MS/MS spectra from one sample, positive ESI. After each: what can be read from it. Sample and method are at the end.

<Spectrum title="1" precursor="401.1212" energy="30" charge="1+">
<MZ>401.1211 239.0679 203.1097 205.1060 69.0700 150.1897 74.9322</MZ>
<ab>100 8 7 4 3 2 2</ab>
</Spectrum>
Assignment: Precursor loses C6H10O5 to 239.0679. Tentative composition C19H22NaO8+. This scan alone may not settle the call. Retention 4.1 min.

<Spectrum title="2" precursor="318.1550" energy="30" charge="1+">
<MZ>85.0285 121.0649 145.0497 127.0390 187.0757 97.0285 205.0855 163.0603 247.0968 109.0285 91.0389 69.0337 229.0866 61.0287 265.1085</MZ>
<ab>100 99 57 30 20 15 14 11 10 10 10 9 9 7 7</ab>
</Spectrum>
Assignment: Tentatively Salidroside, OCC1OC(OCCc2ccc(O)cc2)C(O)C(O)C1O or a related isomer (C14H20O7, [M+NH4]+). Retention 4.2 min.
Chance of each structure for C14H20O7 [M+NH4]+: 69% Salidroside, OCC1OC(OCCc2ccc(O)cc2)C(O)C(O)C1O | 9% OCCc1ccc(OC2OC(CO)C(O)C(O)C2O)cc1 | 22% not listed

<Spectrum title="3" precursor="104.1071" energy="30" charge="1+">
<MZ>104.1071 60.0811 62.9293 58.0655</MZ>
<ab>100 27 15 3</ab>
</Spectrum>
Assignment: [M]+ of C5H14NO, probably Choline, C[N+](C)(C)CCO. Retention 4.0 min.
Chance of each structure for C5H14NO [M]+: 81% Choline, C[N+](C)(C)CCO | 19% not listed

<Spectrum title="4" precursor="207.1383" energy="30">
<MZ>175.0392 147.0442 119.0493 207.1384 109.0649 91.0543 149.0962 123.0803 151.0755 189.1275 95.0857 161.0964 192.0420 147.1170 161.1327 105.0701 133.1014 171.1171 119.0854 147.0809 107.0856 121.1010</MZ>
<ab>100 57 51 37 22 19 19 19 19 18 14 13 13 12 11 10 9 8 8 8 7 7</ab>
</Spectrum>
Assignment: Precursor loses H2O to 189.1275, C2H6O to 161.0964, C4H8 to 151.0755, C2H4O2 to 147.1170. Ion formula C13H19O2+; adduct and structure open. Retention 4.1 min.
Chance of each structure for C13H18O2 [M+H]+: 8% 3,5,5-trimethyl-4-[(E)-3-oxobut-1-enyl]cyclohex-2-en-1-one, CC(=O)C=CC1C(C)=CC(=O)CC1(C)C | 3% 4-Oxo-b-ionone, CC(=O)C=CC1=C(C)C(=O)CCC1(C)C | 89% not listed

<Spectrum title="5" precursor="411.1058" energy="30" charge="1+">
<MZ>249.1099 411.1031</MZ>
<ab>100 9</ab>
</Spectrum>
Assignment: Tentative composition C20H20NaO8+. This scan alone may not settle the call. Retention 4.0 min.

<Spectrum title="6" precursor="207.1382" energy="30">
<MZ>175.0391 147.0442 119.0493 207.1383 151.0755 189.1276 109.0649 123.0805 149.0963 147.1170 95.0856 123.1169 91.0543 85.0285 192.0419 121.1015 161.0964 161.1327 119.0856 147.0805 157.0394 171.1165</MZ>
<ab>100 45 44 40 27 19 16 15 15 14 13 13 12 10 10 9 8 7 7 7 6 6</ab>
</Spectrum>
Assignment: Precursor loses H2O to 189.1276, C4H8 to 151.0755, C2H4O2 to 147.1170. Ion formula C13H19O2+; adduct and structure open. Retention 4.0 min.
Chance of each structure for C13H18O2 [M+H]+: 8% 3,5,5-trimethyl-4-[(E)-3-oxobut-1-enyl]cyclohex-2-en-1-one, CC(=O)C=CC1C(C)=CC(=O)CC1(C)C | 3% 4-Oxo-b-ionone, CC(=O)C=CC1=C(C)C(=O)CCC1(C)C | 89% not listed

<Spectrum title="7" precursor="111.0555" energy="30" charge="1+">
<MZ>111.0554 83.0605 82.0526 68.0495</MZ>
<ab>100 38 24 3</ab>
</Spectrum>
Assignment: Precursor loses CO to 83.0605. [M+H]+ of C5H6N2O, probably Imidazole-4-acetaldehyde, O=CCc1c[nH]cn1. Likely class: Azoles. Retention 4.2 min.
Chance of each structure for C5H6N2O [M+H]+: 74% Imidazole-4-acetaldehyde, O=CCc1c[nH]cn1 | 26% not listed

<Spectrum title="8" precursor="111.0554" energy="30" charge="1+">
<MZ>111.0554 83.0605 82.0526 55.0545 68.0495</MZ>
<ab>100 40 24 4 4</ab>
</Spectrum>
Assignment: Precursor loses CO to 83.0605. [M+H]+ of C5H6N2O, probably Imidazole-4-acetaldehyde, O=CCc1c[nH]cn1. Retention 4.0 min.
Chance of each structure for C5H6N2O [M+H]+: 74% Imidazole-4-acetaldehyde, O=CCc1c[nH]cn1 | 26% not listed

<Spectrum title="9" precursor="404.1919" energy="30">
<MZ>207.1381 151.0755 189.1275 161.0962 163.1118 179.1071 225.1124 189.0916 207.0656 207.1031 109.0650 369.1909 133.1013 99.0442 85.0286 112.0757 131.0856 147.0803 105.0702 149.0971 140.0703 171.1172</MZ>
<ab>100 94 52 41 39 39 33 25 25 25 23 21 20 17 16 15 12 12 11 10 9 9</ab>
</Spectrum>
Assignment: C18H30NO9+; most likely C18H26O9 as [M+NH4]+. No structure assigned. The spectrum may be mixed. Retention 4.2 min.

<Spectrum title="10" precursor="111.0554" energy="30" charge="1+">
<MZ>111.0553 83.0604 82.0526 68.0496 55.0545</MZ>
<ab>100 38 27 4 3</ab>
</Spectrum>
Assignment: Precursor loses CO to 83.0604, HNCO to 68.0496. [M+H]+ of C5H6N2O, probably Imidazole-4-acetaldehyde, O=CCc1c[nH]cn1. Retention 4.1 min.
Chance of each structure for C5H6N2O [M+H]+: 74% Imidazole-4-acetaldehyde, O=CCc1c[nH]cn1 | 26% not listed

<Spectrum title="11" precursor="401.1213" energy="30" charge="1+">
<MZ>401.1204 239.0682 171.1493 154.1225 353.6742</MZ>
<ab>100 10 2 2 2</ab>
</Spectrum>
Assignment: Precursor loses C6H10O5 to 239.0682. C19H22NaO8+; most likely C19H22O8 as [M+Na]+. No structure assigned. This scan alone may not settle the call. Retention 4.1 min.
Chance of each structure for C19H22O8 [M+Na]+: 6% Cc1c(OC2OC(CO)C(O)C(O)C2O)ccc2c3c(c(=O)oc12)CCC3 | 5% CC(=O)c1c(C)cc2cccc(O)c2c1OC1OC(CO)C(O)C(O)C1O | 4% Cc1cc(OC2OC(CO)C(O)C(O)C2O)c2c3c(c(=O)oc2c1)CCC3 | 4% O=c1oc2cc(OC3OC(CO)C(O)C(O)C3O)ccc2c2c1CCCC2 | 3% CC(=O)c1c(C)cc2cccc(OC3OC(CO)C(O)C(O)C3O)c2c1O | 78% not listed

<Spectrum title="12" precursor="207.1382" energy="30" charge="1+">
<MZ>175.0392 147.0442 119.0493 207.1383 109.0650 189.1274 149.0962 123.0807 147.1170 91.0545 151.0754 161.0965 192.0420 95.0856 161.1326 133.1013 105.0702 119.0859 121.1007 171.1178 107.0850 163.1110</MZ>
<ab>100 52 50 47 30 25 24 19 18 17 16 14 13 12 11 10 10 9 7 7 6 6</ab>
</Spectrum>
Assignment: Precursor loses H2O to 189.1274, C2H6O to 161.0965, C4H8 to 151.0754, C2H4O2 to 147.1170. Ion formula C13H19O2+; adduct and structure open. Retention 4.1 min.
Chance of each structure for C13H18O2 [M+H]+: 8% 3,5,5-trimethyl-4-[(E)-3-oxobut-1-enyl]cyclohex-2-en-1-one, CC(=O)C=CC1C(C)=CC(=O)CC1(C)C | 3% 4-Oxo-b-ionone, CC(=O)C=CC1=C(C)C(=O)CCC1(C)C | 89% not listed

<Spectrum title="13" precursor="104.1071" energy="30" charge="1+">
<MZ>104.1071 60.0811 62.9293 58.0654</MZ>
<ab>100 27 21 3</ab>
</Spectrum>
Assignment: Precursor loses C2H6O to 58.0654. [M]+ of C5H14NO, probably Choline, C[N+](C)(C)CCO. Retention 4.0 min.
Chance of each structure for C5H14NO [M]+: 81% Choline, C[N+](C)(C)CCO | 19% not listed

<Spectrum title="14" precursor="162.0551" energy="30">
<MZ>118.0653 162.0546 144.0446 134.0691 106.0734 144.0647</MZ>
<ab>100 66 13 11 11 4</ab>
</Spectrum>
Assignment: Precursor loses H2O to 144.0446, CO2 to 118.0653. Likely Indole-3-carboxylic acid, O=C(O)c1c[nH]c2ccccc12 or a close isomer (C9H7NO2, [M+H]+). Retention 4.2 min.

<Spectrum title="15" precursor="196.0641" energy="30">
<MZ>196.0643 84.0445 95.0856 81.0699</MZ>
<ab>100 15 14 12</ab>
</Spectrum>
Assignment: [M+H]+ of C6H13NO4S, probably MES, O=S(=O)(O)CCN1CCOCC1. This scan alone may not settle the call. The spectrum may be mixed. Retention 4.0 min.
Chance of each structure for C6H13NO4S [M+H]+: 88% MES, O=S(=O)(O)CCN1CCOCC1 | 12% not listed

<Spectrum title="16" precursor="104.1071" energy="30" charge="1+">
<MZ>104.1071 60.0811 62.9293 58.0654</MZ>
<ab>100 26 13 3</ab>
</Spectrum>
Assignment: Precursor loses C2H6O to 58.0654. [M]+ of C5H14NO, probably Choline, C[N+](C)(C)CCO. Likely class: Organonitrogen compounds. Retention 4.1 min.
Chance of each structure for C5H14NO [M]+: 81% Choline, C[N+](C)(C)CCO | 19% not listed

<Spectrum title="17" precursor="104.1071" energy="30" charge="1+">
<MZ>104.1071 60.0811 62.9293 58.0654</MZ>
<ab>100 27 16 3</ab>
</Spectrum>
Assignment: Precursor loses C2H6O to 58.0654. [M]+ of C5H14NO, probably Choline, C[N+](C)(C)CCO. Retention 4.1 min.
Chance of each structure for C5H14NO [M]+: 81% Choline, C[N+](C)(C)CCO | 19% not listed

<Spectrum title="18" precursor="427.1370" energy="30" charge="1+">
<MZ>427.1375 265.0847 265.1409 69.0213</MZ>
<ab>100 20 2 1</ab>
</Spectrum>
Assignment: Precursor loses C6H10O5 to 265.0847. Ion formula C21H24NaO8+; adduct and structure open. This scan alone may not settle the call. Retention 4.0 min.

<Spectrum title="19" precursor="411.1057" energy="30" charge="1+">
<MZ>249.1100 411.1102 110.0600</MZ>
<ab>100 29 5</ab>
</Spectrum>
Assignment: Tentative composition C20H20NaO8+. This scan alone may not settle the call. Retention 4.2 min.

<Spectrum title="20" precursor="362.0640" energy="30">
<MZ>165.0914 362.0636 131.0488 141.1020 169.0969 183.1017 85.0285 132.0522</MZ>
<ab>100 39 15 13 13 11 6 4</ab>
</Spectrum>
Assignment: Fragments with one fitting formula: 169.0969 C8H13N2O2+, 165.0914 C10H13O2+, 141.1020 C7H13N2O+, 131.0488 C9H7O+, 85.0285 C4H5O2+. Retention 4.0 min.

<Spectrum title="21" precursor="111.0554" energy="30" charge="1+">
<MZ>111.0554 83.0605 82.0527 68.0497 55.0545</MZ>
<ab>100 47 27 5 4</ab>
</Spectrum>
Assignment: Precursor loses CO to 83.0605, HNCO to 68.0497. [M+H]+ of C5H6N2O, probably Imidazole-4-acetaldehyde, O=CCc1c[nH]cn1. Likely class: Azoles. Retention 4.1 min.
Chance of each structure for C5H6N2O [M+H]+: 74% Imidazole-4-acetaldehyde, O=CCc1c[nH]cn1 | 26% not listed

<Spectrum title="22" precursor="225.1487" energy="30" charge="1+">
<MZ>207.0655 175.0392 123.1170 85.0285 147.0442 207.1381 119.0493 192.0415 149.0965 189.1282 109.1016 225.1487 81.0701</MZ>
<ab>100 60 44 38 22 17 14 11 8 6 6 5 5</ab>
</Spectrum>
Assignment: Precursor loses H2O to 207.1381. C13H21O3+; most likely C13H20O3 as [M+H]+. No structure assigned. Much of the strong signal is not assigned to this ion. Retention 3.9 min.

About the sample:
Organism: Arabidopsis thaliana
MS platform: Thermo Q Exactive HF hybrid Orbitrap
Material: plant tissue
Method: HILIC amide, positive mode
Data set: Arabidopsis Nit1 knockout metabolomics
